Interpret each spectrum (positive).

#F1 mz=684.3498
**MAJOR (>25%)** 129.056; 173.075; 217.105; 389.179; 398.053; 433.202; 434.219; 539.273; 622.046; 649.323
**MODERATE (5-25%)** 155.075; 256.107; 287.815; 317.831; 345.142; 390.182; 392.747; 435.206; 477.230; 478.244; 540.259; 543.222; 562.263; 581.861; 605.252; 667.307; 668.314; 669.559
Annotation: Composition C30H54NO16+; not identified further. This scan alone may not settle the call. Retention time: 248 s.

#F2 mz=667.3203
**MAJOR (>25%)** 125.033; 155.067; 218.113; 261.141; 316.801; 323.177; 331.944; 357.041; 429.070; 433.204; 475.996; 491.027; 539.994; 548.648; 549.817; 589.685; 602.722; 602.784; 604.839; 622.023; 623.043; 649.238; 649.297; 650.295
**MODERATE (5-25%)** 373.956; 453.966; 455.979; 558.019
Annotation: Composition C30H51O16+; not identified further. This scan alone may not settle the call. Some main peaks are unassigned, so the spectrum may be mixed. Retention time: 250 s.

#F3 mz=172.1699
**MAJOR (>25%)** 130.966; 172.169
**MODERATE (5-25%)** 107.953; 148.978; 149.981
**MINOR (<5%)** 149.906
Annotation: Ion formula probably C10H22NO+. Retention time: 257 s.

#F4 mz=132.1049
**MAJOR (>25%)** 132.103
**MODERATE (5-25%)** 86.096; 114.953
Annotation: Likely formula C6H13NO2 ([M+H]+, ion C6H14NO2+). Confidence 0.83. Retention time: 266 s.

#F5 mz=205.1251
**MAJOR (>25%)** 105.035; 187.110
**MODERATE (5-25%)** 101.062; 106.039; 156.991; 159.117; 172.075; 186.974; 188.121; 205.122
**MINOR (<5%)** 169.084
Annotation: Likely formula C13H16O2 ([M+H]+, ion C13H17O2+). Likely class: Organooxygen compounds. This scan alone may not settle the call. Confidence 0.91. Retention time: 270 s.
Chance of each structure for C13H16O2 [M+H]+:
46% (1-hydroxycyclohexyl)-phenylmethanone, O=C(c1ccccc1)C1(O)CCCCC1
3% (2-hydroxycyclohexyl)-phenylmethanone, O=C(c1ccccc1)C1CCCCC1O
51% not listed

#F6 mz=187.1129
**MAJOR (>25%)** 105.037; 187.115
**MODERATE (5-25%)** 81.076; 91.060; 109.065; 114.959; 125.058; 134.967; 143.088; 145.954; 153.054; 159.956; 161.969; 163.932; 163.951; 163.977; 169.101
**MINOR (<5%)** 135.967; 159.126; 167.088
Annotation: Mass differences fit H2O to 169.101, C6H6 to 109.065. Formula: undetermined. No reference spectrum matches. Retention time: 272 s.

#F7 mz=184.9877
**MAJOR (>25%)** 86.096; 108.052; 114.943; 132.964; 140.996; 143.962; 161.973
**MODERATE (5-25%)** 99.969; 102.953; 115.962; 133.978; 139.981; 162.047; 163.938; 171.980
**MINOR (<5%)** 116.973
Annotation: Reads as inorganic or metal-containing ion. This scan alone may not settle the call. Confidence 0.78. Retention time: 292 s.

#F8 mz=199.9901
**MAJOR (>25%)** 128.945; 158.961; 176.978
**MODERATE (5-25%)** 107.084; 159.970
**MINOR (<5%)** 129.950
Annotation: Reads as inorganic or metal-containing ion. This scan alone may not settle the call. Confidence 0.78. Retention time: 292 s.

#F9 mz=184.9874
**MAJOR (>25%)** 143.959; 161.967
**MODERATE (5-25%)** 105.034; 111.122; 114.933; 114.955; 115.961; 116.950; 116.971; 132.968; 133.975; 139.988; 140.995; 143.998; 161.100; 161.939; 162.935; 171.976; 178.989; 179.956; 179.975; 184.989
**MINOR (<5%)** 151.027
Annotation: Reads as inorganic or metal-containing ion. Confidence 0.80. Retention time: 293 s.

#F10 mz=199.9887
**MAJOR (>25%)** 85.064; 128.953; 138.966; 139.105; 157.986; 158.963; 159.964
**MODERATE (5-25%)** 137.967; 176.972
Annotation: Reads as inorganic or metal-containing ion. This scan alone may not settle the call. Confidence 0.78. Retention time: 310 s.

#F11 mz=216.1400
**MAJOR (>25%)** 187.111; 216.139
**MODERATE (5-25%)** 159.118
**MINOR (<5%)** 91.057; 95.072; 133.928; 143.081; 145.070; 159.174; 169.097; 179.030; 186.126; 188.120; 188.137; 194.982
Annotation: Ion formula probably C14H18NO+. This scan alone may not settle the call. Confidence 0.69. Retention time: 310 s.

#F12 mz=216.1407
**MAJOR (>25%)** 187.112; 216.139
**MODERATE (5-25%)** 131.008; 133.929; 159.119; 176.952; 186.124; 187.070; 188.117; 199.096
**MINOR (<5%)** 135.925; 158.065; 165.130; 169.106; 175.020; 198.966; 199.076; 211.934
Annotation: Composition C14H18NO+; not identified further. This scan alone may not settle the call. Confidence 0.97. Retention time: 312 s.

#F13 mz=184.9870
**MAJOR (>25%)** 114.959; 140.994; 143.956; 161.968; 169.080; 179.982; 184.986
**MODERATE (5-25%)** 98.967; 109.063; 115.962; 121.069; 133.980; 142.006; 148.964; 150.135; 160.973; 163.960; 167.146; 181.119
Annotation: Reads as inorganic or metal-containing ion. This scan alone may not settle the call. Confidence 0.78. Retention time: 324 s.

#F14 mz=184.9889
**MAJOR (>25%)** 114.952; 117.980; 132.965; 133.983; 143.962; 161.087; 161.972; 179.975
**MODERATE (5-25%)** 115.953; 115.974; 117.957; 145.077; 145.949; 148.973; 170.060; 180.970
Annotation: Reads as inorganic or metal-containing ion. This scan alone may not settle the call. Confidence 0.73. Retention time: 325 s.

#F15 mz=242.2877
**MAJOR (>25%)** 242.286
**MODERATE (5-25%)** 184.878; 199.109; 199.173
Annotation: Ion formula probably C16H36N+. Retention time: 334 s.

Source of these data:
Source: Homo sapiens
MS platform: maXis
Preparation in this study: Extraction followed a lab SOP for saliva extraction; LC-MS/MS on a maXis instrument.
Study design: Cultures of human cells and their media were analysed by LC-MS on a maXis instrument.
Material: cell culture
Method: maXis
Study: Human cell cultures
